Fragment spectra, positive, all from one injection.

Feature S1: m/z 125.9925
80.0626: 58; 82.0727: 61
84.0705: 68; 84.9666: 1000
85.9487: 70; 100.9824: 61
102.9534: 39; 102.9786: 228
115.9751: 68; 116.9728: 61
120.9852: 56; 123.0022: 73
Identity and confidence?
Reads as inorganic or metal-containing ion. (p = 0.80). Elutes at 229 s.

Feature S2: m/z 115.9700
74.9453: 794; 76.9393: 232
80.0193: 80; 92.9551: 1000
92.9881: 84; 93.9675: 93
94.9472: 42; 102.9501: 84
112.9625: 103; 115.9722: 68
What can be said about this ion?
Reads as inorganic or metal-containing ion. (p = 0.80). Elutes at 232 s.

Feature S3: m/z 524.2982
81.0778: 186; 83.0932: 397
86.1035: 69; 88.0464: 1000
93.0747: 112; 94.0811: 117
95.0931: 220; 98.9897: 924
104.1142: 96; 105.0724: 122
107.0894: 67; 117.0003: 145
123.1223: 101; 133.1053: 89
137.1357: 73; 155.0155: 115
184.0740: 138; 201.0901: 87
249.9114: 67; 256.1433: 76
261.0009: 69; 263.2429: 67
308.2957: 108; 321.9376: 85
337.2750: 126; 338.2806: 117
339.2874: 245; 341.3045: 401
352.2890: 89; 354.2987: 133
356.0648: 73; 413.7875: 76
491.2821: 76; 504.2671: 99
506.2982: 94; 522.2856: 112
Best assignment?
Best ion formula, uncertain: C24H47NO9P+. This scan alone may not settle the call. Some main peaks are unassigned, so the spectrum may be mixed. Elutes at 239 s.

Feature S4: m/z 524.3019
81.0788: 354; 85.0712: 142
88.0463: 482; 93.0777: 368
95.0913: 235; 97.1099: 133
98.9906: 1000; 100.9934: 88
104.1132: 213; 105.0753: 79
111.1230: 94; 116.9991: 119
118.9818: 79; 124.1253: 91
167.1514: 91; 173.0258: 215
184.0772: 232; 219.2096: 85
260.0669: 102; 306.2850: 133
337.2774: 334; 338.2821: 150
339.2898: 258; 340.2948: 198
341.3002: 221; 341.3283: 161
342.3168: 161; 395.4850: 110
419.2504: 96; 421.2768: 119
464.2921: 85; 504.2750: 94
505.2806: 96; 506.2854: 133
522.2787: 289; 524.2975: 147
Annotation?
Best ion formula, uncertain: C24H47NO9P+. This scan alone may not settle the call. Elutes at 245 s.

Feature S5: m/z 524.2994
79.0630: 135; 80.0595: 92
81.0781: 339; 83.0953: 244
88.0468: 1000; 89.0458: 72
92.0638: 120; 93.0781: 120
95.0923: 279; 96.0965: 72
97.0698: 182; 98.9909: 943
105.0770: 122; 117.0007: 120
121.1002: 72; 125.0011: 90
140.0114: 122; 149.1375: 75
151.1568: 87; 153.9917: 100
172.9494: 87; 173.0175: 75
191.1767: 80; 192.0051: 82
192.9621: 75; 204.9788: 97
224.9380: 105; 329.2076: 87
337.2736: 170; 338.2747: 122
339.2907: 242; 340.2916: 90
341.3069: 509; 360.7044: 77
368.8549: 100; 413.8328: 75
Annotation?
Best ion formula, uncertain: C24H47NO9P+. This scan alone may not settle the call. Some main peaks are unassigned, so the spectrum may be mixed. Elutes at 245 s.

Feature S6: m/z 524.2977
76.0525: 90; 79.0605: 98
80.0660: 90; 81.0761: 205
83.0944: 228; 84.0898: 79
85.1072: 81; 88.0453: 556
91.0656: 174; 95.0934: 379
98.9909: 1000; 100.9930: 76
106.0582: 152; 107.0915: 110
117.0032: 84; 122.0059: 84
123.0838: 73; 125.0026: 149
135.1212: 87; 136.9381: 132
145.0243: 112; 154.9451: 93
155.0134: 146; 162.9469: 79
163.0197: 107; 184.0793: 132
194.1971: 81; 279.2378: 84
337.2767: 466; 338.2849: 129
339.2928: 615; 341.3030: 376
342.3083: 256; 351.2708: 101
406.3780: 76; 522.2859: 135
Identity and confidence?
Fragments: 339.2928 C21H39O3+, 337.2767 C21H37O3+. The ion is C24H47NO9P+. Elutes at 246 s.

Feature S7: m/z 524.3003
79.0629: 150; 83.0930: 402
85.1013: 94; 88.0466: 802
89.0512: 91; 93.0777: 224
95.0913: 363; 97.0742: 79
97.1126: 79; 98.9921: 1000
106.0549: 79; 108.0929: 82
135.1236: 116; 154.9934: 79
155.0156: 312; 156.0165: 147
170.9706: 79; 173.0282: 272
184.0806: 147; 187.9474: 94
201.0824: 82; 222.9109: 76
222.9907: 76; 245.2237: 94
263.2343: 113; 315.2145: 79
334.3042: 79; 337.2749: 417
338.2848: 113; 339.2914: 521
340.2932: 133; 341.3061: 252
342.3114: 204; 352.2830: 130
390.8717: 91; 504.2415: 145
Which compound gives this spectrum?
Peaks explained: 339.2914 C21H39O3+, 337.2749 C21H37O3+. The ion is C24H47NO9P+. Some main peaks are unassigned, so the spectrum may be mixed. Elutes at 248 s.

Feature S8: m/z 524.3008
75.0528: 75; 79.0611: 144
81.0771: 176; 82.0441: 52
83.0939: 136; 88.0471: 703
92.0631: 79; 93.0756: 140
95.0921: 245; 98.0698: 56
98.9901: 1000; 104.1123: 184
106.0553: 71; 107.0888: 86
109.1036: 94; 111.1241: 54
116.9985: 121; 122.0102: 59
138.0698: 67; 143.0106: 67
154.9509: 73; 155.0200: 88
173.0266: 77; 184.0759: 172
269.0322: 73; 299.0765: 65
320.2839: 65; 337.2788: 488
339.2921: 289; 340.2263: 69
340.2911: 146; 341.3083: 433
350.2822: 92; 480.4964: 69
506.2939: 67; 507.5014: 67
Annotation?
Fragment formulas: 350.2822 C18H41NO3P+, 341.3083 C21H41O3+, 339.2921 C21H39O3+, 337.2788 C21H37O3+. The ion is C24H47NO9P+. Some main peaks are unassigned, so the spectrum may be mixed. Elutes at 250 s.

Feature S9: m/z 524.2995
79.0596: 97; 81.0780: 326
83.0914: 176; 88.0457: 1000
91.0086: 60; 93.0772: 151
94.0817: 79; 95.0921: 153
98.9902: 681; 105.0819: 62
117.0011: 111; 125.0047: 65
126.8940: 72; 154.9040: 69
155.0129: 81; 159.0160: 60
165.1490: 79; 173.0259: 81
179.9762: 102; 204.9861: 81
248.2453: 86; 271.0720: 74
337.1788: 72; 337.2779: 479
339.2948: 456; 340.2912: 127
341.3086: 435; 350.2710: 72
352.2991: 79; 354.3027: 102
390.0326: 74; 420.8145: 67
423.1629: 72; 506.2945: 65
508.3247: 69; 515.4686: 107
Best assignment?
Peaks explained: 354.3027 C21H40NO3+, 352.2991 C18H43NO3P+, 341.3086 C21H41O3+, 337.2779 C21H37O3+. The ion is C24H47NO9P+. Some main peaks are unassigned, so the spectrum may be mixed. Elutes at 251 s.

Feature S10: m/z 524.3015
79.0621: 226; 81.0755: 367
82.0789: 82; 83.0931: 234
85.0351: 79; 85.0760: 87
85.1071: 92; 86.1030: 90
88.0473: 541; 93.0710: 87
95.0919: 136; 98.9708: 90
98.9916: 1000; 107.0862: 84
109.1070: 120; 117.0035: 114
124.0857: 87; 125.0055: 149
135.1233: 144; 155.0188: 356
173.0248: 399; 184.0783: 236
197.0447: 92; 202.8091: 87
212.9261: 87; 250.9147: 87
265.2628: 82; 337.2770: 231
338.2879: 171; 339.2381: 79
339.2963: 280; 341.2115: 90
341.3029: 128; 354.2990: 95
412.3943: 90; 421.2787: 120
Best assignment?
Peaks explained: 337.2770 C21H37O3+, 197.0447 C9H9O5+, 184.0783 C12H10NO+. The ion is C24H47NO9P+. Some main peaks are unassigned, so the spectrum may be mixed. Elutes at 252 s.

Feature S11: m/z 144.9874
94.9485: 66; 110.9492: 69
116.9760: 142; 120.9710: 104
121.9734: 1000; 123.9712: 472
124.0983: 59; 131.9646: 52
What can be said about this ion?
Reads as inorganic or metal-containing ion. This scan alone may not settle the call. (p = 0.76). Elutes at 257 s.

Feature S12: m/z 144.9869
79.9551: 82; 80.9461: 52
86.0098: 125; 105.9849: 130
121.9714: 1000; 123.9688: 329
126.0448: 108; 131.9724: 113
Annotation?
Reads as inorganic or metal-containing ion. This scan alone may not settle the call. (p = 0.75). Elutes at 258 s.

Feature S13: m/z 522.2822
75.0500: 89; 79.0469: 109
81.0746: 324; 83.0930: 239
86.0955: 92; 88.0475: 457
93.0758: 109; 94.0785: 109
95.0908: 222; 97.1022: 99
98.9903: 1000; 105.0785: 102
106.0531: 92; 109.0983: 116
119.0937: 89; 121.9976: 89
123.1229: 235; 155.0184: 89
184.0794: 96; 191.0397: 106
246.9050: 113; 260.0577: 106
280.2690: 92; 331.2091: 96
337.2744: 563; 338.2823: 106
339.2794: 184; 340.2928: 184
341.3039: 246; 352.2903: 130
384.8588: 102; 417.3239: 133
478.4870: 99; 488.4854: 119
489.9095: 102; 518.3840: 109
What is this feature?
Unknown. Elutes at 258 s.

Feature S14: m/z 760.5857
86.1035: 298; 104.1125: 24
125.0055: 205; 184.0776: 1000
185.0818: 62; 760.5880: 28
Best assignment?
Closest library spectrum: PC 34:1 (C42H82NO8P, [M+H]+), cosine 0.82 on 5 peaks; too weak to name it. Elutes at 259 s.

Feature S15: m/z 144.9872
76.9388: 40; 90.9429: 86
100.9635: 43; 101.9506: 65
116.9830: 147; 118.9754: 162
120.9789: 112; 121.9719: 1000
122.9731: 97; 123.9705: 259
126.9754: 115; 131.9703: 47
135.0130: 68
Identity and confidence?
Reads as inorganic or metal-containing ion. (p = 0.80). Elutes at 260 s.

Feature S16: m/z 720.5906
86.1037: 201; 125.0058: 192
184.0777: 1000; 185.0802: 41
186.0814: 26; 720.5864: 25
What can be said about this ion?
A weak lead: PC O-32:0, C40H82NO7P, [M+H]+. This scan alone may not settle the call. (p = 0.62). Elutes at 266 s.

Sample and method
Instrument: impact
Sample: method: LC-MS C18 positive ESI, maXis Impact; run type: blank
